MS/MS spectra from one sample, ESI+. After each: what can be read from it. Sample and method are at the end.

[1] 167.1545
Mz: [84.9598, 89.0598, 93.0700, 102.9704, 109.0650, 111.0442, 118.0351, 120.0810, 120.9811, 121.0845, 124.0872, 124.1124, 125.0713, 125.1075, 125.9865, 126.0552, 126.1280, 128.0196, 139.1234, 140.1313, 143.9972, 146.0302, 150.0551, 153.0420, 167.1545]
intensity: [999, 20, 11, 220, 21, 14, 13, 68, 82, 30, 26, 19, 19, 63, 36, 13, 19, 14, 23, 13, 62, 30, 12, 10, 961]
Tentative composition C10H19N2+. The call may need more than this one scan. Some main peaks are unassigned, so the spectrum may be mixed. It comes off at 312 s.

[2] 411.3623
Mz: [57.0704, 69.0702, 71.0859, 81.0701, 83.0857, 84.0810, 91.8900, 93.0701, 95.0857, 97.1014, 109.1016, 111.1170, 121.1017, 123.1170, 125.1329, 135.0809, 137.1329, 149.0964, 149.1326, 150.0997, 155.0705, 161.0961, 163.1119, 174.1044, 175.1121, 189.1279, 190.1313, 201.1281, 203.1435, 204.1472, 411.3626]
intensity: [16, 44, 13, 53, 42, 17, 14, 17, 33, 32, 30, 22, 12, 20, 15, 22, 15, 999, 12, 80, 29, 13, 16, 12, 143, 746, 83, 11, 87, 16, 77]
[M+H]+ of C29H46O; a weak lead is CC(C)=CCCC(C)CCCC(C)=CCCC1(C)CCc2cc(C)c(C)c(C)c2O1 or something close to it. Likely class: Prenol lipids. Confidence 0.51. It comes off at 314 s.
Peak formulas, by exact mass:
69.0702 C5H9+
81.0701 C6H9+
83.0857 C6H11+
149.0964 C10H13O+
175.1121 C12H15O+
189.1279 C13H17O+
203.1435 C14H19O+
411.3626 C29H47O+ precursor
Ranked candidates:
CC(C)=CCCC(C)CCCC(C)=CCCC1(C)CCc2cc(C)c(C)c(C)c2O1 as [M+H]+ (0.09)
CC(C)=CCCC(C)CCCC(C)CCCC1(C)CCc2c(C)c(O)c(C)c(C)c2O1 as [M+H-H2O]+ (0.06)
CC(C)=CCCC(C)CCCC(C)=CCCC1(C)CCc2c(C)cc(C)c(C)c2O1 as [M+H]+ (in silico) (0.03)
none of these (0.82)

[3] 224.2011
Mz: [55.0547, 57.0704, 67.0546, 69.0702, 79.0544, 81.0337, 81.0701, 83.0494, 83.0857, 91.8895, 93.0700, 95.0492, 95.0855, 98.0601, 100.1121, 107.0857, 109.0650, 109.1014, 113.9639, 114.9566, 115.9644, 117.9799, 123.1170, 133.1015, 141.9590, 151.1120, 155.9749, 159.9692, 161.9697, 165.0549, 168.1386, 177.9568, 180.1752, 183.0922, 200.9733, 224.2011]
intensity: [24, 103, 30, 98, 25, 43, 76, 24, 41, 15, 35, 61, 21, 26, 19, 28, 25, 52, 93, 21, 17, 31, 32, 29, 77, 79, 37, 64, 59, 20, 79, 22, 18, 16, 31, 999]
Likely the lipid FA 10:2 amide of isobutylamine (C14H25NO, [M+H]+). Confidence 0.77. It comes off at 313 s.
Peak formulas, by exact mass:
55.0547 C4H7+
57.0704 C4H9+
67.0546 C5H7+
69.0702 C5H9+
79.0544 C6H7+
81.0337 C5H5O+
81.0701 C6H9+
83.0494 C5H7O+
83.0857 C6H11+
93.0700 C7H9+
95.0492 C6H7O+
95.0855 C7H11+
98.0601 C5H8NO+
100.1121 C6H14N+
107.0857 C8H11+
109.0650 C7H9O+
109.1014 C8H13+
123.1170 C9H15+
151.1120 C10H15O+ (loss of C4H11N)
168.1386 C10H18NO+ (loss of C4H8)
180.1752 C12H22N+ (loss of C2H4O)
224.2011 C14H26NO+ precursor

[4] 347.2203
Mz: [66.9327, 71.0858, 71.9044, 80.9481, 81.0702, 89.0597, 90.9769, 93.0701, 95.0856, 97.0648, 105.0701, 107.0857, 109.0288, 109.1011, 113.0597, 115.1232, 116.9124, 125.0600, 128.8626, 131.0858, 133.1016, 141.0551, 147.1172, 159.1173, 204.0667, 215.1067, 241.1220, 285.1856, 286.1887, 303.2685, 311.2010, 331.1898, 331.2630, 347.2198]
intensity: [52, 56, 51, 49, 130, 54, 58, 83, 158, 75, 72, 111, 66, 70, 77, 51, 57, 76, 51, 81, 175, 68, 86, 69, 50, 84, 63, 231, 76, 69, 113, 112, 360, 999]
By mass alone: 159.1173 C12H15+, 147.1172 C11H15+, 141.0551 C7H9O3+, 133.1016 C10H13+, 131.0858 C10H11+, 125.0600 C7H9O2+, 115.1232 C6H15N2+, 113.0597 C6H9O2+, 109.1011 C8H13+, 109.0288 C6H5O2+, 107.0857 C8H11+, 105.0701 C8H9+, 97.0648 C6H9O+, 95.0856 C7H11+, 93.0701 C7H9+, 89.0597 C4H9O2+, 81.0702 C6H9+, 71.0858 C5H11+. It comes off at 312 s.

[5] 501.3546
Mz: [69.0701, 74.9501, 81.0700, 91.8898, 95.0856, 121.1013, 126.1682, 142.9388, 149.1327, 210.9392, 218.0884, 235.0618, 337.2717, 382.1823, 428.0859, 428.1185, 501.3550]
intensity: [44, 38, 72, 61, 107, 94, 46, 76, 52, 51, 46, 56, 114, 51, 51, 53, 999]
The ion is C29H50NaO5+. Another ion of the same compound would help confirm this. It comes off at 313 s.

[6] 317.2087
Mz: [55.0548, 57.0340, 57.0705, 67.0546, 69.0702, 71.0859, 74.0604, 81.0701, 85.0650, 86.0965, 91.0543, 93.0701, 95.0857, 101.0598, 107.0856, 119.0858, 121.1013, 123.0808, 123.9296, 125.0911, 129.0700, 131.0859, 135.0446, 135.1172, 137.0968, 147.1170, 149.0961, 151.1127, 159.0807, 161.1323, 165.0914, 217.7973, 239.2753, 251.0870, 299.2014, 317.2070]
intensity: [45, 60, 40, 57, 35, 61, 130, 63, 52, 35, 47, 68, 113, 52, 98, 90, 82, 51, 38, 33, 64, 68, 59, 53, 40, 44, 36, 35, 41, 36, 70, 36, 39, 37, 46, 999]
By mass alone: 165.0914 C10H13O2+, 161.1323 C12H17+, 149.0961 C10H13O+, 147.1170 C11H15+, 137.0968 C9H13O+, 135.1172 C10H15+, 123.0808 C8H11O+, 121.1013 C9H13+, 119.0858 C9H11+, 107.0856 C8H11+, 101.0598 C5H9O2+, 95.0857 C7H11+, 93.0701 C7H9+, 91.0543 C7H7+, 86.0965 C5H12N+, 85.0650 C5H9O+, 81.0701 C6H9+, 74.0604 C3H8NO+, 71.0859 C5H11+, 69.0702 C5H9+, 67.0546 C5H7+, 57.0705 C4H9+, 57.0340 C3H5O+, 55.0548 C4H7+. It comes off at 318 s.

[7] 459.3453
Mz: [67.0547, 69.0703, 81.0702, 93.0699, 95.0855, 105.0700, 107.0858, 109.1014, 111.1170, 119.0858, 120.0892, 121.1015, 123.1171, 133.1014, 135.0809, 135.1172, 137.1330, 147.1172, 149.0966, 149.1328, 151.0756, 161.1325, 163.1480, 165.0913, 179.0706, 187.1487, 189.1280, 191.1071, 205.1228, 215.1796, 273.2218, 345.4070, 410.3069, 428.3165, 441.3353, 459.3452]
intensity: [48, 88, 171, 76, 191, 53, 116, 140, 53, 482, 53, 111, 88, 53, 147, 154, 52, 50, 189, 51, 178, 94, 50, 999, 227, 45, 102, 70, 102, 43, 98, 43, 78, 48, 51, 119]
By mass alone: 161.1325 C12H17+, 151.0756 C9H11O2+, 149.1328 C11H17+, 149.0966 C10H13O+, 147.1172 C11H15+, 137.1330 C10H17+, 135.1172 C10H15+, 135.0809 C9H11O+, 133.1014 C10H13+, 123.1171 C9H15+, 121.1015 C9H13+, 119.0858 C9H11+, 111.1170 C8H15+, 109.1014 C8H13+, 107.0858 C8H11+, 105.0700 C8H9+, 95.0855 C7H11+, 93.0699 C7H9+, 81.0702 C6H9+, 69.0703 C5H9+. Tentative formulas, best first: C27H48NaO4+ (score 0.12, explains 97%). It comes off at 306 s.

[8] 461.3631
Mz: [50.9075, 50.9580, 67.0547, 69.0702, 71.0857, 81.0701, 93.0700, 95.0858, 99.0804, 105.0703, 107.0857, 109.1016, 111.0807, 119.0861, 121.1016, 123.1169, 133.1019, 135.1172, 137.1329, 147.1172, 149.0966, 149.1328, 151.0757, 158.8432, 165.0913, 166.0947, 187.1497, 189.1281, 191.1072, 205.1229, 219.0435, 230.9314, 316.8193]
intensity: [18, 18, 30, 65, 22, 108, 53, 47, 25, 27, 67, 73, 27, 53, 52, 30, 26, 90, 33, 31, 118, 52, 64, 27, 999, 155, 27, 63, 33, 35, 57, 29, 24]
[M+H]+ of C29H48O4; a weak lead is 13'-carboxy-alpha-tocopherol, Cc1c(C)c2c(c(C)c1O)CCC(C)(CCCC(C)CCCC(C)CCCC(C)C(=O)O)O2 or something close to it. Confidence 0.53. It comes off at 318 s.
Peak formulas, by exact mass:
69.0702 C5H9+
81.0701 C6H9+
93.0700 C7H9+
95.0858 C7H11+
107.0857 C8H11+
109.1016 C8H13+
119.0861 C9H11+
121.1016 C9H13+
135.1172 C10H15+
149.0966 C10H13O+
149.1328 C11H17+
151.0757 C9H11O2+
165.0913 C10H13O2+
189.1281 C13H17O+
Ranked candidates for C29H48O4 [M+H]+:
13'-carboxy-alpha-tocopherol, Cc1c(C)c2c(c(C)c1O)CCC(C)(CCCC(C)CCCC(C)CCCC(C)C(=O)O)O2 (0.53)
none of these (0.47)

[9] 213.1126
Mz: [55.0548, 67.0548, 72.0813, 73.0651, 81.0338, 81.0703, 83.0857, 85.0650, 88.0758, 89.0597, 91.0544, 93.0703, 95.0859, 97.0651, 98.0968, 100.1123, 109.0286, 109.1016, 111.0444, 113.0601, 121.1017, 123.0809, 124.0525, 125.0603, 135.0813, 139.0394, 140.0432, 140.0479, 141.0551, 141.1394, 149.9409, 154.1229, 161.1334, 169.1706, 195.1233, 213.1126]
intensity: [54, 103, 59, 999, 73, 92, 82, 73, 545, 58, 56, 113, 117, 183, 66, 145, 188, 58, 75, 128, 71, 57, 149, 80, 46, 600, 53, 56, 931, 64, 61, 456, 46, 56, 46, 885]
Likely formula C11H16O4 ([M+H]+, ion C11H17O4+). Confidence 0.70. It comes off at 318 s.
Peak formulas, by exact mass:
55.0548 C4H7+
67.0548 C5H7+
73.0651 C4H9O+
81.0338 C5H5O+
81.0703 C6H9+
83.0857 C6H11+
85.0650 C5H9O+
89.0597 C4H9O2+
91.0544 C7H7+
93.0703 C7H9+
95.0859 C7H11+
97.0651 C6H9O+
109.0286 C6H5O2+
109.1016 C8H13+
111.0444 C6H7O2+
113.0601 C6H9O2+
121.1017 C9H13+ (loss of C2H4O4)
123.0809 C8H11O+ (loss of C3H6O3)
124.0525 C7H8O2+•
125.0603 C7H9O2+ (loss of C4H8O2)
135.0813 C9H11O+ (loss of C2H6O3)
139.0394 C7H7O3+ (loss of C4H10O)
141.0551 C7H9O3+ (loss of C4H8O)
213.1126 C11H17O4+ precursor

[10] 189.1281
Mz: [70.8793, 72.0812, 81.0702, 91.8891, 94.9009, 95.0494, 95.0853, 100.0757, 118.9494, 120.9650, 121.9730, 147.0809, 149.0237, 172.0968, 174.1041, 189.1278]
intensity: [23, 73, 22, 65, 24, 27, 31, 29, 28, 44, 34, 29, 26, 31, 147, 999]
Tentative composition C13H17O+. Possibly formed in the source. It comes off at 315 s.

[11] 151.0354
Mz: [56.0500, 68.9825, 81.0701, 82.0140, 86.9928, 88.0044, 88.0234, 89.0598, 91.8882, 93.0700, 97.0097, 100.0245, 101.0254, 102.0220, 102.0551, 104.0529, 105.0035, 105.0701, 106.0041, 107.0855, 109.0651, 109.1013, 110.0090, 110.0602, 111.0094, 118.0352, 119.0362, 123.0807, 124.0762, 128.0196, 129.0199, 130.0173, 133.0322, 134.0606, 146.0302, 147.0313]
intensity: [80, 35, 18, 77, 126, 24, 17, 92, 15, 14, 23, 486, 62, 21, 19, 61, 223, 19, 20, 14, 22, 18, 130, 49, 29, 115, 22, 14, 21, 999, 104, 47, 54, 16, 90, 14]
Reads as magnesium adduct ion (MgC5H7N2O2+). Confidence 0.79. It comes off at 316 s.

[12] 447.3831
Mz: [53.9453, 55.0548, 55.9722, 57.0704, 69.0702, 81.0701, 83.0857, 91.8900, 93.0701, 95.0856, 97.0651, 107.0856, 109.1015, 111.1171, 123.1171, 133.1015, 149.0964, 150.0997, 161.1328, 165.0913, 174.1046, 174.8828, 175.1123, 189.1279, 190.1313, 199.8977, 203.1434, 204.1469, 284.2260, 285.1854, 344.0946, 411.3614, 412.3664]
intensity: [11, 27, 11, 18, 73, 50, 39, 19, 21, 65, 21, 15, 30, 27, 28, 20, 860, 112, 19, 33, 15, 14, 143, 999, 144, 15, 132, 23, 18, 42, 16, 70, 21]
Likely formula C29H50O3 ([M+H]+, ion C29H51O3+). Likely class: Prenol lipids. Confidence 0.83. It comes off at 317 s.
Peak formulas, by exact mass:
69.0702 C5H9+
81.0701 C6H9+
95.0856 C7H11+
149.0964 C10H13O+
175.1123 C12H15O+
189.1279 C13H17O+
203.1434 C14H19O+
Ranked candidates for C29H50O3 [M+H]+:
Tocopherylquinone, CC1=C(C)C(=O)C(CCC(C)(O)CCCC(C)CCCC(C)CCCC(C)C)=C(C)C1=O (0.30)
Cc1c(C)c2c(c(C)c1O)CCC(C)(CCCC(C)CCCC(C)CCCC(C)(C)O)O2 (0.08)
Cc1c(C)c2c(c(C)c1O)CCC(C)(CCCC(C)CCCC(C)CCC(O)C(C)C)O2 (0.03)
Cc1cc(C)c2c(c1C)OC(C)(CCCC(C)CCCC(C)(O)CCCC(C)(C)O)CC2 (in silico) (0.03)
none of these (0.56)

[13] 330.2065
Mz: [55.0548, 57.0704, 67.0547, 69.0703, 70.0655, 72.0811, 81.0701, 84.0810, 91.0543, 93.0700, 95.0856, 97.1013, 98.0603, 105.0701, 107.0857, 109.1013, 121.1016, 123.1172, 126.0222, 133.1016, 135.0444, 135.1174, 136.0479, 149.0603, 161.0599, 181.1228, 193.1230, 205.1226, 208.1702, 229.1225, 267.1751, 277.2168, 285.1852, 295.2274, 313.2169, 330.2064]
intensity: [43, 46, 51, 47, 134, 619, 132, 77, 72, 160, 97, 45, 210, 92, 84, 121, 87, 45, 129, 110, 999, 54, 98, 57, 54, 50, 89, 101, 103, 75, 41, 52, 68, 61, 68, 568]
Tentatively Piperamide-C9:1, O=C(CCCCCCC=Cc1ccc2c(c1)OCO2)N1CCCC1 (C20H27NO3, [M+H]+). Likely class: Benzodioxoles. Confidence 0.61. It comes off at 318 s.
Peak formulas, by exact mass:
55.0548 C4H7+
57.0704 C4H9+
67.0547 C5H7+
69.0703 C5H9+
70.0655 C4H8N+
72.0811 C4H10N+
81.0701 C6H9+
84.0810 C5H10N+
91.0543 C7H7+
93.0700 C7H9+
95.0856 C7H11+
97.1013 C7H13+
98.0603 C5H8NO+
105.0701 C8H9+
107.0857 C8H11+
109.1013 C8H13+
121.1016 C9H13+
123.1172 C9H15+
133.1016 C10H13+
135.0444 C8H7O2+
135.1174 C10H15+
149.0603 C9H9O2+
161.0599 C10H9O2+
181.1228 C11H17O2+
193.1230 C12H17O2+
205.1226 C13H17O2+
208.1702 C13H22NO+
229.1225 C15H17O2+
267.1751 C19H23O+ (loss of CH5NO2)
285.1852 C19H25O2+ (loss of CH3NO)
330.2064 C20H28NO3+ precursor
Ranked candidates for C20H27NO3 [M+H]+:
Piperamide-C9:1, O=C(CCCCCCC=Cc1ccc2c(c1)OCO2)N1CCCC1 (0.61)
none of these (0.39)

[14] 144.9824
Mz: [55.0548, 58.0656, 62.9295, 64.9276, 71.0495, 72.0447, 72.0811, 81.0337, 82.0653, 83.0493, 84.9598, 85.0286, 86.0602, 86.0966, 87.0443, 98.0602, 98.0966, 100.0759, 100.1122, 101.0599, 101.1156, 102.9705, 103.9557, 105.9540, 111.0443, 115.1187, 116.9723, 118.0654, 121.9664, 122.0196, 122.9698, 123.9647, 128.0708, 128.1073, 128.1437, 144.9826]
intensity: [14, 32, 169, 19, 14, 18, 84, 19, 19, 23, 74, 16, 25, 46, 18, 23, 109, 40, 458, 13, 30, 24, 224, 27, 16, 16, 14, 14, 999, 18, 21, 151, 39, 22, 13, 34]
Likely inorganic or metal-containing ion. This scan alone may not settle the call. Confidence 0.78. It comes off at 316 s.

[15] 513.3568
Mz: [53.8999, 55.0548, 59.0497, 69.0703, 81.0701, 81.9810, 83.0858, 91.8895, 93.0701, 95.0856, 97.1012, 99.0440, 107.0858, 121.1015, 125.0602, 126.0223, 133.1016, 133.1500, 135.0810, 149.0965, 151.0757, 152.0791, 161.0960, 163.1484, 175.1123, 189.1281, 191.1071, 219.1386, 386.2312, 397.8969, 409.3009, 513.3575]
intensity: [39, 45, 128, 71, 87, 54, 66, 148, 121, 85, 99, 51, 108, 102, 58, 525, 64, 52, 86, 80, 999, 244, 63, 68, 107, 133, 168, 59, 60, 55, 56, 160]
By mass alone: 163.1484 C12H19+, 161.0960 C11H13O+, 151.0757 C9H11O2+, 149.0965 C10H13O+, 135.0810 C9H11O+, 133.1016 C10H13+, 125.0602 C7H9O2+, 121.1015 C9H13+, 107.0858 C8H11+, 99.0440 C5H7O2+, 97.1012 C7H13+, 95.0856 C7H11+, 93.0701 C7H9+, 83.0858 C6H11+, 81.0701 C6H9+, 69.0703 C5H9+, 59.0497 C3H7O+. It comes off at 317 s.

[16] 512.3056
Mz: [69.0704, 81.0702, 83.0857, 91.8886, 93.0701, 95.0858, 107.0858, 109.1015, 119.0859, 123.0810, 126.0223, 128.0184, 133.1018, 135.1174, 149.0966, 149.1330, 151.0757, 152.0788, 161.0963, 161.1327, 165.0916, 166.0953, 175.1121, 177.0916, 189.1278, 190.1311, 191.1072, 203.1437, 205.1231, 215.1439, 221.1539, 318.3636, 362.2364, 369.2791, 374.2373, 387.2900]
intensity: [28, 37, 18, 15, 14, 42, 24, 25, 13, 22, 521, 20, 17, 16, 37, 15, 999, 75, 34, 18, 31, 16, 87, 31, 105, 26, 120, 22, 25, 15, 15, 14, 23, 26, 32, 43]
Likely formula C27H45NO6S ([M+H]+, ion C27H46NO6S+). Confidence 0.83. It comes off at 313 s.
Peak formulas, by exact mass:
95.0858 C7H11+
126.0223 C2H8NO3S+
151.0757 C9H11O2+
175.1121 C12H15O+
189.1278 C13H17O+
191.1072 C12H15O2+
387.2900 C25H39O3+
Ranked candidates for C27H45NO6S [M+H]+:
Cc1c(O)cc2c(c1C)OC(C)(CCCC(C)CCCC(C)CCC(=O)NCCS(=O)(=O)O)CC2 (in silico) (0.17)
none of these (0.83)

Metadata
Sample origin: Homo sapiens
Acquired on: Q Exactive
Preparation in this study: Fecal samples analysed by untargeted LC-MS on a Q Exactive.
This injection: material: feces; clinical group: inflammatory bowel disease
Title: IBD Stool Samples Metabolomics
Accession: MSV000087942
